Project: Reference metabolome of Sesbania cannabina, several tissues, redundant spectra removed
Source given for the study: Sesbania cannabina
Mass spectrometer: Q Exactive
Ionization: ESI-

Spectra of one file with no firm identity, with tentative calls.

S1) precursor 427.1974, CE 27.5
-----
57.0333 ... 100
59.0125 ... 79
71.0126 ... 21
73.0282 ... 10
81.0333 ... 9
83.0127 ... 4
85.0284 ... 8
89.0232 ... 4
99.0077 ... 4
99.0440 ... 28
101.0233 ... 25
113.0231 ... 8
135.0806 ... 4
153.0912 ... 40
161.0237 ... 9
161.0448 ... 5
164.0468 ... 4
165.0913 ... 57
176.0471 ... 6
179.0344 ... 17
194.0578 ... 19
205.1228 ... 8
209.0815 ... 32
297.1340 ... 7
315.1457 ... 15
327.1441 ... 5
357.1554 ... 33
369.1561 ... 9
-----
Ion formula C21H31O9-; adduct and structure open.

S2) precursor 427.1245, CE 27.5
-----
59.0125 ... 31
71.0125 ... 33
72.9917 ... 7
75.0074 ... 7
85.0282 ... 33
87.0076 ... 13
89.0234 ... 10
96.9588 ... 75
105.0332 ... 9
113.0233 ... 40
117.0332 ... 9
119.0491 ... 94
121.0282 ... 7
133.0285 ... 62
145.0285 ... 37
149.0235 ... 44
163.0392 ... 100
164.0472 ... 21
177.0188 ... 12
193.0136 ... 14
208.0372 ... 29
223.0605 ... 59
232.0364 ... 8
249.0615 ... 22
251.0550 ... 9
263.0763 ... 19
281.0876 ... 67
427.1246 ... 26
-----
Ion C19H23O11-, likely [M-H]- of C19H24O11; structure open.

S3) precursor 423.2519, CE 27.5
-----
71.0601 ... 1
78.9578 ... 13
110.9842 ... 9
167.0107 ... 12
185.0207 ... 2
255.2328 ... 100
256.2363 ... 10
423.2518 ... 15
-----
Formula candidates: C20H40O7P- (39% of fragment height). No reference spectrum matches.

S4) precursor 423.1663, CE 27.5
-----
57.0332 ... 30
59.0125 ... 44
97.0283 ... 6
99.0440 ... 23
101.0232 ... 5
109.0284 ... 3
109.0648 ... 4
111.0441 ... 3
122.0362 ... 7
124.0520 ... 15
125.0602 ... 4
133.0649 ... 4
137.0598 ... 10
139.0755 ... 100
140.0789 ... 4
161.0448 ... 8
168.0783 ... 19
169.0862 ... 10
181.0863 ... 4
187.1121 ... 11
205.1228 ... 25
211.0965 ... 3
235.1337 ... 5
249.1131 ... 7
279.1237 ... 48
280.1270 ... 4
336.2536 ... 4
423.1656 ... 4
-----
Low-mass fragments fit 168.0783 C7H10N3O2-, 124.0520 C5H6N3O-, 122.0362 C5H4N3O-. No formula scored well. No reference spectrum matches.

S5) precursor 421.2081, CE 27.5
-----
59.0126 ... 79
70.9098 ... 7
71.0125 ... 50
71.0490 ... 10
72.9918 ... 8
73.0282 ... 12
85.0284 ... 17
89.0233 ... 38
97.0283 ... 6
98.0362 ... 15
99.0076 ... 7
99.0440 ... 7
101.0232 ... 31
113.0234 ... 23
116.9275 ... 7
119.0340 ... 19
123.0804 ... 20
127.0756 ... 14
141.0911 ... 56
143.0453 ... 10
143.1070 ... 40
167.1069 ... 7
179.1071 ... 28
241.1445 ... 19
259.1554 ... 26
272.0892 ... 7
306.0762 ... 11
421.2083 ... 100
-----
Mass differences fit C6H10O5 to 259.1554, C6H12O6 to 241.1445. Low-mass fragments fit 98.0362 C3H4N3O-. No formula scored well. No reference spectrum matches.

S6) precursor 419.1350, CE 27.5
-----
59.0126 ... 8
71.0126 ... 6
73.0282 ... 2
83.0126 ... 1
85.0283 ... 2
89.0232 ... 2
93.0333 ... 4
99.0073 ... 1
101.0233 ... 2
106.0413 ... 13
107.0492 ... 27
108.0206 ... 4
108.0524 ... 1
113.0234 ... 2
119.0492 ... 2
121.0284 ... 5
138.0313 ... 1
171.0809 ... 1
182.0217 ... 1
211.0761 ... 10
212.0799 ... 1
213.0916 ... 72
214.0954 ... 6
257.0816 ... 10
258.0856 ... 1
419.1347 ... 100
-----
Mass differences fit C6H10O5 to 257.0816. Low-mass fragments fit 108.0206 C4H2N3O-, 106.0413 C5H4N3-. No formula scored well. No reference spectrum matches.

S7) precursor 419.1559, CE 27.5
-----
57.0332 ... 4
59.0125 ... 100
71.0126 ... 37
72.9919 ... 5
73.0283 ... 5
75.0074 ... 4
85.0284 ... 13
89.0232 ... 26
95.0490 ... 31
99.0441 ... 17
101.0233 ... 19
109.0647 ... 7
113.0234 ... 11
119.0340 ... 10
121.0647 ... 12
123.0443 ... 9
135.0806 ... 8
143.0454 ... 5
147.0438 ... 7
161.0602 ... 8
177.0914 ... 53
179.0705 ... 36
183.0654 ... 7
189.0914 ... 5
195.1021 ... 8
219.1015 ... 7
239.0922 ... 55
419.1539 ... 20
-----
Ion C18H27O11-, likely [M-H]- of C18H28O11; structure open.

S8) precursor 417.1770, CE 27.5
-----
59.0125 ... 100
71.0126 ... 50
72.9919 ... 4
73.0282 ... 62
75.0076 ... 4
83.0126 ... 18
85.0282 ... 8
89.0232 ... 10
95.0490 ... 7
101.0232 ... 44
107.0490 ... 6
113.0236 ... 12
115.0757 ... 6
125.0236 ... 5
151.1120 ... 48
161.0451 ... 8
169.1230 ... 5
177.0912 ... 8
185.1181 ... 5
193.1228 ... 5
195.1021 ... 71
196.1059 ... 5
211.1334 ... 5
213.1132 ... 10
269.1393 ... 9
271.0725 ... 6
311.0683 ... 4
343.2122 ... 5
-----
Ion C19H29O10-, likely [M-H]- of C19H30O10; structure open.

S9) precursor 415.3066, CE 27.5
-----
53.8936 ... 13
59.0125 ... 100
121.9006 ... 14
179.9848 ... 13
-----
Ion formula probably C23H43O6-.

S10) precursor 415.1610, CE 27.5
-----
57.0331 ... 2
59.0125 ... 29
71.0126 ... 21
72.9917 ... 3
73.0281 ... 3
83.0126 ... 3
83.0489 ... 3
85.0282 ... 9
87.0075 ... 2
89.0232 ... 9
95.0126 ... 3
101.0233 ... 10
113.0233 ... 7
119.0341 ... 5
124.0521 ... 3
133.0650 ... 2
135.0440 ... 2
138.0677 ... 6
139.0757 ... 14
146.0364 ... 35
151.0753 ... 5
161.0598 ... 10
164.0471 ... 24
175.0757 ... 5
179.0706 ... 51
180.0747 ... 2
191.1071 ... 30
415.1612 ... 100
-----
Low-mass fragments fit 138.0677 C6H8N3O-, 124.0521 C5H6N3O-. No formula scored well. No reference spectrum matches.

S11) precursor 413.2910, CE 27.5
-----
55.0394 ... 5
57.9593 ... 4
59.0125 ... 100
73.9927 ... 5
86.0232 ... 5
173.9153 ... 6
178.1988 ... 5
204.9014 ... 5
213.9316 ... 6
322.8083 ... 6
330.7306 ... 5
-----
Ion C23H41O6-, likely [M-H]- of C23H42O6; structure open.

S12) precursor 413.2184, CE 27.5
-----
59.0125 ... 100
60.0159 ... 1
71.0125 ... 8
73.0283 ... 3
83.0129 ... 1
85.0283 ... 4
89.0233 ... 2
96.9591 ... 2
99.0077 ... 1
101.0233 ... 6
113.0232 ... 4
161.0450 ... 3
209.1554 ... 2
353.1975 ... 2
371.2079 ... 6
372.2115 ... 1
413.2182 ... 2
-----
Formula candidates: C22H29N4O4- (85% of fragment height). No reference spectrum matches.

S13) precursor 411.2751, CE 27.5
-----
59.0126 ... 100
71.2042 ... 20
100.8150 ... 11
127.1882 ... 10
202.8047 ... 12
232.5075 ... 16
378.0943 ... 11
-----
Ion C23H39O6-, likely [M-H]- of C23H40O6; structure open.

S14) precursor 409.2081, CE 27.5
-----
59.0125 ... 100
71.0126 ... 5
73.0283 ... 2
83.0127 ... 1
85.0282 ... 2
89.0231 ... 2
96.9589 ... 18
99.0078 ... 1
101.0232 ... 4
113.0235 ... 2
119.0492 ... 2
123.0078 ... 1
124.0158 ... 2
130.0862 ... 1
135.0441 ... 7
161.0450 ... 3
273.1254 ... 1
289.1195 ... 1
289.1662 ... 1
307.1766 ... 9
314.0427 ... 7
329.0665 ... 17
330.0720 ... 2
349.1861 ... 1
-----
Ion formula probably C18H33O10-. This spectrum alone may not be enough to confirm it.

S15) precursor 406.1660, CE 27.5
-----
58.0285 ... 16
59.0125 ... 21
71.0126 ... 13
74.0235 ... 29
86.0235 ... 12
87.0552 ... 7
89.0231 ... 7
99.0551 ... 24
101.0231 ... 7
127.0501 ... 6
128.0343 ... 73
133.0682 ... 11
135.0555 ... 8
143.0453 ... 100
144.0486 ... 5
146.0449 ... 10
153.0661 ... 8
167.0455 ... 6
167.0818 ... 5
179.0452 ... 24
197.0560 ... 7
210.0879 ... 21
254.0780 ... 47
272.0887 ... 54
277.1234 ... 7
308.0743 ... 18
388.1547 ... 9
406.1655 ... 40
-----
No formula scored well. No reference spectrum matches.

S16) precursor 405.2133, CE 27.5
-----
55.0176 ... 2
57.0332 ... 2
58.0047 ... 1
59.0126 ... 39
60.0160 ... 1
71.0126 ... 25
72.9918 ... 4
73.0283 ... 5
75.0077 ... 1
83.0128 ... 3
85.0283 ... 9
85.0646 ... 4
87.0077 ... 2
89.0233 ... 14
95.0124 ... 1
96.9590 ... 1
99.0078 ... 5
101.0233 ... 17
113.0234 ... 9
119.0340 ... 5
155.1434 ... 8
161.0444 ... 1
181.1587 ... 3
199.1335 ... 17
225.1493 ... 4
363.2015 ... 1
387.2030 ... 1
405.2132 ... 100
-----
Mass differences fit C6H12O6 to 225.1493. Formula candidates: C20H29N4O5- (96% of fragment height). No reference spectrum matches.

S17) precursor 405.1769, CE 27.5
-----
57.0336 ... 1
59.0125 ... 85
71.0126 ... 4
73.0287 ... 1
75.0076 ... 4
85.0288 ... 2
87.0081 ... 1
89.0237 ... 3
97.0653 ... 1
99.0446 ... 2
101.0238 ... 3
113.0237 ... 2
135.0290 ... 8 [C4H7O5-]
165.1286 ... 2
199.1335 ... 1
207.1393 ... 3
209.1180 ... 8 [C12H17O3- (loss of C6H12O7)]
225.1490 ... 4
227.1285 ... 39 [C12H19O4- (loss of C6H10O6)]
228.1324 ... 3
243.1233 ... 1
243.1594 ... 1
269.1393 ... 11 [C14H21O5- (loss of C4H8O5)]
287.1502 ... 100 [C14H23O6- (loss of C4H6O4)]
288.1538 ... 7
311.1022 ... 2
329.1116 ... 3
405.1754 ... 32 [C18H29O10- (precursor)]
-----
Ion C18H29O10-, likely [M-H]- of C18H30O10; structure open.

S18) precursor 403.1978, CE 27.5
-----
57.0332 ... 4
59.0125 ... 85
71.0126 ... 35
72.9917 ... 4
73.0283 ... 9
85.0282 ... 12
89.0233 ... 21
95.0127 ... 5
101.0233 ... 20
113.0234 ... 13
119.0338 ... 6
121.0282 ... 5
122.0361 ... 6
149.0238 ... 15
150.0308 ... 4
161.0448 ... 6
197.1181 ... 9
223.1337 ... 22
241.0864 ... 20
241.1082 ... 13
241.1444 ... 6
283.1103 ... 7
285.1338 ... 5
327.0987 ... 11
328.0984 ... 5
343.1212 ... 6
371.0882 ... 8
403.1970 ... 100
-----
Mass differences fit C6H12O6 to 223.1337. Low-mass fragments fit 122.0361 C5H4N3O-. No formula scored well. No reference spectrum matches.

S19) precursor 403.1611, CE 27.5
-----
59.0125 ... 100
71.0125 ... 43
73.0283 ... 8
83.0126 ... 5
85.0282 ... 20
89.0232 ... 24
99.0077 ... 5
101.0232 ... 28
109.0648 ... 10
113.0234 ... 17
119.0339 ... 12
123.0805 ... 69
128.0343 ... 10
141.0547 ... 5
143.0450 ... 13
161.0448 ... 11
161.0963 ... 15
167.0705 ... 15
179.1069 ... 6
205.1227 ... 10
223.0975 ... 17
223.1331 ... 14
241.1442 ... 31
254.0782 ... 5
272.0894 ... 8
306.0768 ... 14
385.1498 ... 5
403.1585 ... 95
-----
Mass differences fit C6H12O6 to 223.0975. Formula candidates: C19H23N4O6- (96% of fragment height). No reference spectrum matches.
